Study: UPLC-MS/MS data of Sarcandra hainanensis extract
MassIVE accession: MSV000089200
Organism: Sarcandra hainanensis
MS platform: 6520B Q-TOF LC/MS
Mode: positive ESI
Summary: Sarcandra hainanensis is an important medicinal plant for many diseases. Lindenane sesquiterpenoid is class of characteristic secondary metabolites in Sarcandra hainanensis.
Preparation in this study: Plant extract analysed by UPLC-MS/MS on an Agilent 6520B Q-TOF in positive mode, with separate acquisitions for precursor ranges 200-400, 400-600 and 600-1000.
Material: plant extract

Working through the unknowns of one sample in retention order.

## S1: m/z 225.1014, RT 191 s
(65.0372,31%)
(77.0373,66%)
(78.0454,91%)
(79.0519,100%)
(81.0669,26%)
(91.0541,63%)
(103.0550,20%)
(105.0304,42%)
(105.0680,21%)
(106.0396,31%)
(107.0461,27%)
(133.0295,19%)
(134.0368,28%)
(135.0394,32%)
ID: Fragments with one fitting formula: 91.0541 C7H7+.

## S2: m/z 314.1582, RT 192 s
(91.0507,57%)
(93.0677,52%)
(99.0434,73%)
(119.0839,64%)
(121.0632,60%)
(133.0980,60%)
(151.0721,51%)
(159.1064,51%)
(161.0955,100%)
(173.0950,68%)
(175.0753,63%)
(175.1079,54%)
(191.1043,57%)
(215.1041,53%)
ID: Best ion formula, uncertain: C15H24NO6+.

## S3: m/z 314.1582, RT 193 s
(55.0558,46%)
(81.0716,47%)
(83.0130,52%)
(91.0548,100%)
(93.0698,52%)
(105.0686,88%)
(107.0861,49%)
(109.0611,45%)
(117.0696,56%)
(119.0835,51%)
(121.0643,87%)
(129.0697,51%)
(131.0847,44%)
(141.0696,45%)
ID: Best ion formula, uncertain: C15H24NO6+. (p = 0.69).
Peak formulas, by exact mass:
- m/z 83.0130 C4H3O2+
- m/z 91.0548 C7H7+
- m/z 93.0698 C7H9+
- m/z 105.0686 C8H9+
- m/z 107.0861 C8H11+
- m/z 117.0696 C9H9+
- m/z 119.0835 C9H11+
- m/z 121.0643 C8H9O+
- m/z 141.0696 C11H9+

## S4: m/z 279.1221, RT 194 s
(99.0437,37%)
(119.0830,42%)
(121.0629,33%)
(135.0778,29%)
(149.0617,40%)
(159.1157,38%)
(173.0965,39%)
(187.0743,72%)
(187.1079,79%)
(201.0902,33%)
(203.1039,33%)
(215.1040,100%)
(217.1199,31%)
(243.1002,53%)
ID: Ion C15H19O5+, likely [M+H]+ of C15H18O5; structure open. (p = 0.85).
Peak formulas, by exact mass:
- m/z 99.0437 C5H7O2+
- m/z 121.0629 C8H9O+
- m/z 159.1157 C12H15+
- m/z 173.0965 C12H13O+
- m/z 187.0743 C12H11O2+
- m/z 201.0902 C13H13O2+
- m/z 203.1039 C13H15O2+
- m/z 215.1040 C14H15O2+
- m/z 217.1199 C14H17O2+
- m/z 243.1002 C15H15O3+

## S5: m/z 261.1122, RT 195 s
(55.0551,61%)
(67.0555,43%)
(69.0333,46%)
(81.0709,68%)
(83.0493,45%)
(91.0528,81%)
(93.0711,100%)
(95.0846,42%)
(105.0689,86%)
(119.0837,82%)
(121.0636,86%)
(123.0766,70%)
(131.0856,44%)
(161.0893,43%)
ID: Ion C15H17O4+, likely [M+H]+ of C15H16O4; structure open. (p = 0.73).
Peak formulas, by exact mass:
- m/z 55.0551 C4H7+
- m/z 67.0555 C5H7+
- m/z 69.0333 C4H5O+
- m/z 81.0709 C6H9+
- m/z 83.0493 C5H7O+
- m/z 91.0528 C7H7+
- m/z 95.0846 C7H11+
- m/z 105.0689 C8H9+
- m/z 119.0837 C9H11+
- m/z 121.0636 C8H9O+

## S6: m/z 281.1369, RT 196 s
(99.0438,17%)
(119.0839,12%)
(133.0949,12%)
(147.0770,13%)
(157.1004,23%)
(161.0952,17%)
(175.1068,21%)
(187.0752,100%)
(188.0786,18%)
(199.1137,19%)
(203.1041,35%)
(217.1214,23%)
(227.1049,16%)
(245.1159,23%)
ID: Ion C15H21O5+, likely [M+H]+ of C15H20O5; structure open. Class: Prenol lipids. (p = 0.90).
Ranked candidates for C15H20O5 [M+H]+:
- Artemisitene, C=C1C(=O)OC2OC3(C)CCC4C(C)CCC1C24OO3 25%
- C=C1C(=O)OC2C1CCC(C)C1(CCC(=O)O1)C2(C)O 3%
- other 72%
Peak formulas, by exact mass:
- m/z 99.0438 C5H7O2+
- m/z 119.0839 C9H11+
- m/z 157.1004 C12H13+
- m/z 161.0952 C11H13O+
- m/z 187.0752 C12H11O2+
- m/z 203.1041 C13H15O2+
- m/z 217.1214 C14H17O2+
- m/z 227.1049 C15H15O2+
- m/z 245.1159 C15H17O3+

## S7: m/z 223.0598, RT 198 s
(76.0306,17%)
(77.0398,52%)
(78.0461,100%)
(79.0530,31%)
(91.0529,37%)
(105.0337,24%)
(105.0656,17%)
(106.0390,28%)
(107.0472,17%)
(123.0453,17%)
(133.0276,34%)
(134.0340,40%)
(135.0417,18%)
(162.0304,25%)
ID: [M+H]+ of C11H10O5; probably Isofraxidin, COc1cc2ccc(=O)oc2c(OC)c1O or a near isomer. (p = 0.83).
Ranked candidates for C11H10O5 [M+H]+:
- Isofraxidin, COc1cc2ccc(=O)oc2c(OC)c1O 8%
- Fraxidin, COc1cc2ccc(=O)oc2c(O)c1OC 8%
- other 84%
Peak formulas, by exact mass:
- m/z 79.0530 C6H7+
- m/z 91.0529 C7H7+
- m/z 105.0337 C7H5O+
- m/z 107.0472 C7H7O+
- m/z 133.0276 C8H5O2+

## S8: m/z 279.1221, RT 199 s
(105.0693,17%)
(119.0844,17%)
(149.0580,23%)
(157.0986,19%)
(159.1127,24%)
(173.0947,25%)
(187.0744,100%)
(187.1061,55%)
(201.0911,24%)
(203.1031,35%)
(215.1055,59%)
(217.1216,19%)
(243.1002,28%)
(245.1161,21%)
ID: Ion C15H19O5+, likely [M+H]+ of C15H18O5; structure open. (p = 0.87).
Peak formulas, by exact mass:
- m/z 105.0693 C8H9+
- m/z 119.0844 C9H11+
- m/z 149.0580 C9H9O2+
- m/z 173.0947 C12H13O+
- m/z 187.0744 C12H11O2+
- m/z 201.0911 C13H13O2+
- m/z 215.1055 C14H15O2+
- m/z 217.1216 C14H17O2+
- m/z 243.1002 C15H15O3+

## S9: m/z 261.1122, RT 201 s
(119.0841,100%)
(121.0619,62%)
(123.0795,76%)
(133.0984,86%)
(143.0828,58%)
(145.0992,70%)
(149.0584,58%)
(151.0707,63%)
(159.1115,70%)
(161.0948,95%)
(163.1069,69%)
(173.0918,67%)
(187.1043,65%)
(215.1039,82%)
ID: Ion C15H17O4+, likely [M+H]+ of C15H16O4; structure open. Some main peaks are unassigned, so the spectrum may be mixed.

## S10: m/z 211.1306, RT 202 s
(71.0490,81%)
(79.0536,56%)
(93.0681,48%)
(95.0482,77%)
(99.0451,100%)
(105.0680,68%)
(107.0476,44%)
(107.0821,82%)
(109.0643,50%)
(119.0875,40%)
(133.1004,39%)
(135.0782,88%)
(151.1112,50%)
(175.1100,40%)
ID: Ion C12H19O3+, likely [M+H]+ of C12H18O3; structure open. (p = 0.84).
Ranked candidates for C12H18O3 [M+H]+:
- Jasmonic acid, CCC=CCC1C(=O)CCC1CC(=O)O 14%
- CC(=O)C=CC1CC(=O)CC(C)(C)C1O 4%
- other 82%
Peak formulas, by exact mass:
- m/z 71.0490 C4H7O+
- m/z 79.0536 C6H7+
- m/z 93.0681 C7H9+
- m/z 95.0482 C6H7O+
- m/z 99.0451 C5H7O2+
- m/z 105.0680 C8H9+
- m/z 107.0476 C7H7O+
- m/z 109.0643 C7H9O+
- m/z 151.1112 C10H15O+
- m/z 175.1100 C12H15O+

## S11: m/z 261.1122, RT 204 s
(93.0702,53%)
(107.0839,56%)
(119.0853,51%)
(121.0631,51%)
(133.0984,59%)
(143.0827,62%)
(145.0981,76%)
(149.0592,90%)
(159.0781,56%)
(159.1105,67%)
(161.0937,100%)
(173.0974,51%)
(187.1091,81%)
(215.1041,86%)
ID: Ion C15H17O4+, likely [M+H]+ of C15H16O4; structure open. (p = 0.82).
Peak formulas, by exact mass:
- m/z 93.0702 C7H9+
- m/z 107.0839 C8H11+
- m/z 119.0853 C9H11+
- m/z 121.0631 C8H9O+
- m/z 149.0592 C9H9O2+
- m/z 159.0781 C11H11O+
- m/z 161.0937 C11H13O+
- m/z 187.1091 C13H15O+
- m/z 215.1041 C14H15O2+

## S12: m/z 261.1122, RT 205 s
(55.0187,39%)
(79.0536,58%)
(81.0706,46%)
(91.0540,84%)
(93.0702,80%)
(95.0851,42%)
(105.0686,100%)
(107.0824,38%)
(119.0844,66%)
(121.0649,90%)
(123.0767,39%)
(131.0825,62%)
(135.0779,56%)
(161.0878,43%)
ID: Ion C15H17O4+, likely [M+H]+ of C15H16O4; structure open. (p = 0.74).
Peak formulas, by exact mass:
- m/z 55.0187 C3H3O+
- m/z 79.0536 C6H7+
- m/z 81.0706 C6H9+
- m/z 91.0540 C7H7+
- m/z 93.0702 C7H9+
- m/z 95.0851 C7H11+
- m/z 105.0686 C8H9+
- m/z 119.0844 C9H11+
- m/z 121.0649 C8H9O+

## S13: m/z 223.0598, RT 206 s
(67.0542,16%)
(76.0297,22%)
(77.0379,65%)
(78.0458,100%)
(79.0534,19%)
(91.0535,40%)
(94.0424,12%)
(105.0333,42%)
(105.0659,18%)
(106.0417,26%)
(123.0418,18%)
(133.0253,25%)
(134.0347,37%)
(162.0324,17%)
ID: [M+H]+ of C11H10O5; probably Isofraxidin, COc1cc2ccc(=O)oc2c(OC)c1O or a near isomer. (p = 0.82).
Ranked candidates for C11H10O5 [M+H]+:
- Isofraxidin, COc1cc2ccc(=O)oc2c(OC)c1O 8%
- Fraxidin, COc1cc2ccc(=O)oc2c(O)c1OC 8%
- other 84%
Peak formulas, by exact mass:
- m/z 67.0542 C5H7+
- m/z 77.0379 C6H5+
- m/z 79.0534 C6H7+
- m/z 91.0535 C7H7+
- m/z 105.0333 C7H5O+

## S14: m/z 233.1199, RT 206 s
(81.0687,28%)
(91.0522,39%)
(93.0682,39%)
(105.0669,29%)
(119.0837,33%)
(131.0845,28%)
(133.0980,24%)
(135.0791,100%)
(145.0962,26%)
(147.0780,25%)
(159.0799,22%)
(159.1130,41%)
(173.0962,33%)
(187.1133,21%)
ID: Precursor loses CH2O2 to 187.1133.

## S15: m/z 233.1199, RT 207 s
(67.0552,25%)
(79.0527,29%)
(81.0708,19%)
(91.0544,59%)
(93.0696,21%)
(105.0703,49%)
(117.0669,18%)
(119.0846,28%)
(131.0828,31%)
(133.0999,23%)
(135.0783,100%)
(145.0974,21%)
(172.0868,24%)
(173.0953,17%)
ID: Fragments with one fitting formula: 105.0703 C8H9+, 81.0708 C6H9+, 67.0552 C5H7+.

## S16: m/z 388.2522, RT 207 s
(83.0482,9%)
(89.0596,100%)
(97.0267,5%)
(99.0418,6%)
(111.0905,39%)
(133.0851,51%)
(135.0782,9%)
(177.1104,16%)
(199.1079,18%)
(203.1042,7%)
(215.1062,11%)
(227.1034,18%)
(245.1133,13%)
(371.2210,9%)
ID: [M+NH4]+ of C16H34O9, probably Octaethylene glycol, OCCOCCOCCOCCOCCOCCOCCOCCO. (p = 0.81).
Ranked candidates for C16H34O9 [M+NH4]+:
- Octaethylene glycol, OCCOCCOCCOCCOCCOCCOCCOCCO 81%
- other 19%
Peak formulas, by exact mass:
- m/z 83.0482 C5H7O+
- m/z 89.0596 C4H9O2+ (piece *CCOCCO)
- m/z 97.0267 C5H5O2+
- m/z 135.0782 C9H11O+
- m/z 177.1104 C8H17O4+ (piece *CCOCCOCCOCCO)
- m/z 203.1042 C13H15O2+

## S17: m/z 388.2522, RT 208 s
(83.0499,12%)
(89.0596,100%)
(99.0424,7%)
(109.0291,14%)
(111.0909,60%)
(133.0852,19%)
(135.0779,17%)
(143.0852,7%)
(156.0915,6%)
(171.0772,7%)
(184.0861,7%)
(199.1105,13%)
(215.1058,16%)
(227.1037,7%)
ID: [M+NH4]+ of C16H34O9, probably Octaethylene glycol, OCCOCCOCCOCCOCCOCCOCCOCCO. (p = 0.81).
Ranked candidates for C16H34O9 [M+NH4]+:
- Octaethylene glycol, OCCOCCOCCOCCOCCOCCOCCOCCO 81%
- other 19%
Peak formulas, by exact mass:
- m/z 83.0499 C5H7O+
- m/z 89.0596 C4H9O2+ (piece *CCOCCO)
- m/z 99.0424 C5H7O2+
- m/z 109.0291 C6H5O2+
- m/z 143.0852 C11H11+
- m/z 199.1105 C14H15O+

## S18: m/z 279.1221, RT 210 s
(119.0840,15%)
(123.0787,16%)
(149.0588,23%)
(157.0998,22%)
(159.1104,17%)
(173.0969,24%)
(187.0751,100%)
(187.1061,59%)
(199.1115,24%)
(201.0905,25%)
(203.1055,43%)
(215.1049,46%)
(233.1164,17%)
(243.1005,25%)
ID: Ion C15H19O5+, likely [M+H]+ of C15H18O5; structure open. (p = 0.86).
Peak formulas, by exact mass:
- m/z 119.0840 C9H11+
- m/z 123.0787 C8H11O+
- m/z 149.0588 C9H9O2+
- m/z 157.0998 C12H13+
- m/z 173.0969 C12H13O+
- m/z 187.0751 C12H11O2+
- m/z 199.1115 C14H15O+
- m/z 201.0905 C13H13O2+
- m/z 203.1055 C13H15O2+
- m/z 215.1049 C14H15O2+
- m/z 233.1164 C14H17O3+
- m/z 243.1005 C15H15O3+

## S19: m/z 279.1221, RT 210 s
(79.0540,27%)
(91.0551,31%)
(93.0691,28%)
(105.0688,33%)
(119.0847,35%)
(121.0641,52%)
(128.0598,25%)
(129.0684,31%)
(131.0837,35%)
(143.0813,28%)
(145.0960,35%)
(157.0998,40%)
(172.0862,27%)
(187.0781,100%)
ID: Ion C15H19O5+, likely [M+H]+ of C15H18O5; structure open. (p = 0.92).
Peak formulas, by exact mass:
- m/z 79.0540 C6H7+
- m/z 91.0551 C7H7+
- m/z 93.0691 C7H9+
- m/z 105.0688 C8H9+
- m/z 119.0847 C9H11+
- m/z 121.0641 C8H9O+
- m/z 157.0998 C12H13+

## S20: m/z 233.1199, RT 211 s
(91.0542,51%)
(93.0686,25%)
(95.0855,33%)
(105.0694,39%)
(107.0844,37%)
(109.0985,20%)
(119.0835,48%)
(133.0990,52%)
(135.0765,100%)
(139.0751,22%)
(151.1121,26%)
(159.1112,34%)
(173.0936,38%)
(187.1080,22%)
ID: Fragments with one fitting formula: 95.0855 C7H11+.

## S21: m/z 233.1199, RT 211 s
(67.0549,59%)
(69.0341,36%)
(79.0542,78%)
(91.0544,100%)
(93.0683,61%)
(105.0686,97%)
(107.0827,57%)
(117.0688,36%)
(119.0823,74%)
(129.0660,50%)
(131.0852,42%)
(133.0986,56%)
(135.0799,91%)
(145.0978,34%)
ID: Fragments with one fitting formula: 67.0549 C5H7+. Tentative formulas, best first: C11H21O3S+ (66% of fragment height).

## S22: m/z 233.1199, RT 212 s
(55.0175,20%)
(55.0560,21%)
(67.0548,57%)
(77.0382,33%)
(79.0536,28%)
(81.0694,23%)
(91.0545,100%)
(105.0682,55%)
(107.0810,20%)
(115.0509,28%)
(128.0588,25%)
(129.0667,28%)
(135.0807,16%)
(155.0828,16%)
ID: Fragments with one fitting formula: 67.0548 C5H7+, 55.0175 C3H3O+. Tentative formulas, best first: C11H21O3S+ (57% of fragment height).

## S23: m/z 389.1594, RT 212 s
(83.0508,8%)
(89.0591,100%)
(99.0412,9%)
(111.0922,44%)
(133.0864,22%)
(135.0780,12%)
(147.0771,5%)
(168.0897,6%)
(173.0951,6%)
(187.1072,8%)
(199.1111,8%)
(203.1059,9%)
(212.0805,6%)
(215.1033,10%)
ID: Fragments with one fitting formula: 111.0922 C6H11N2+, 89.0591 C4H9O2+.

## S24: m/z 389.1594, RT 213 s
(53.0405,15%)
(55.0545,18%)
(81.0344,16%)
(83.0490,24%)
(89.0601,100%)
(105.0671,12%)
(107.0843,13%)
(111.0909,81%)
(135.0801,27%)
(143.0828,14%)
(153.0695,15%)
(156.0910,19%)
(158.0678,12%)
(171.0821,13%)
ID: Fragments with one fitting formula: 89.0601 C4H9O2+, 81.0344 C5H5O+, 55.0545 C4H7+.

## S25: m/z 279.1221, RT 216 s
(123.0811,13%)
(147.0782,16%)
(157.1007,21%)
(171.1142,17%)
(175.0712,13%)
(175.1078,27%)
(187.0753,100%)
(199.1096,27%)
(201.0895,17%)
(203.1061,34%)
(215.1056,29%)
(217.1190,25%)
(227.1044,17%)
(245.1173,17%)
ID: Ion C15H19O5+, likely [M+H]+ of C15H18O5; structure open. (p = 0.85).
Peak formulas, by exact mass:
- m/z 123.0811 C8H11O+
- m/z 147.0782 C10H11O+
- m/z 157.1007 C12H13+
- m/z 187.0753 C12H11O2+
- m/z 199.1096 C14H15O+
- m/z 201.0895 C13H13O2+
- m/z 203.1061 C13H15O2+
- m/z 215.1056 C14H15O2+

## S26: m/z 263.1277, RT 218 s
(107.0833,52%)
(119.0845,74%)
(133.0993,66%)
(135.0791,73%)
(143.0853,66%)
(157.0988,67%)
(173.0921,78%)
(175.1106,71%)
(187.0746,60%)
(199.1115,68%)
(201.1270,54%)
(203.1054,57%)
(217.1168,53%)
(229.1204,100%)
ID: Ion formula C15H19O4+; adduct and structure open. (p = 0.97).
Peak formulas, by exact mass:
- m/z 119.0845 C9H11+
- m/z 135.0791 C9H11O+
- m/z 143.0853 C11H11+
- m/z 157.0988 C12H13+
- m/z 175.1106 C12H15O+
- m/z 187.0746 C12H11O2+
- m/z 199.1115 C14H15O+
- m/z 201.1270 C14H17O+
- m/z 203.1054 C13H15O2+

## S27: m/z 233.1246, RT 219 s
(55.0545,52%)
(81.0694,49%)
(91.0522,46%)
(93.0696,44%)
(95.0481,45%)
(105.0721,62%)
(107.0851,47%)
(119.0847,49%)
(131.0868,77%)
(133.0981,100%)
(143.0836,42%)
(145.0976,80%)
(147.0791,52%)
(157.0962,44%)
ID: Fragments with one fitting formula: 107.0851 C8H11+, 93.0696 C7H9+, 55.0545 C4H7+.

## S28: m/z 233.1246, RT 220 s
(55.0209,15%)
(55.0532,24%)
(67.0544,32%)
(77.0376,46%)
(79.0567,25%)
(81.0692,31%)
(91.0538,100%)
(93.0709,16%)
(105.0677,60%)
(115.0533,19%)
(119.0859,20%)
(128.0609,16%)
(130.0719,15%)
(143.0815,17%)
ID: Fragments with one fitting formula: 119.0859 C9H11+, 91.0538 C7H7+, 67.0544 C5H7+, 55.0532 C4H7+.

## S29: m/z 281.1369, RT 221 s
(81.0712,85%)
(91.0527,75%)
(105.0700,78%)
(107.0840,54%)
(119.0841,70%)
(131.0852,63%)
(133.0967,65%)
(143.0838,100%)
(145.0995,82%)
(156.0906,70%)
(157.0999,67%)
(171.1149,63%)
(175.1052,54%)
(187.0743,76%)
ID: Ion C15H21O5+, likely [M+H]+ of C15H20O5; structure open. (p = 0.82).
Ranked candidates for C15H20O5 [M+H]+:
- Artemisitene, C=C1C(=O)OC2OC3(C)CCC4C(C)CCC1C24OO3 7%
- CC1=C2CCC(C)C3(O)CCC(=O)OC3(C)C2OC1=O 4%
- other 89%
Peak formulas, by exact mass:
- m/z 91.0527 C7H7+
- m/z 105.0700 C8H9+
- m/z 107.0840 C8H11+
- m/z 119.0841 C9H11+
- m/z 143.0838 C11H11+
- m/z 157.0999 C12H13+
- m/z 171.1149 C13H15+
- m/z 187.0743 C12H11O2+
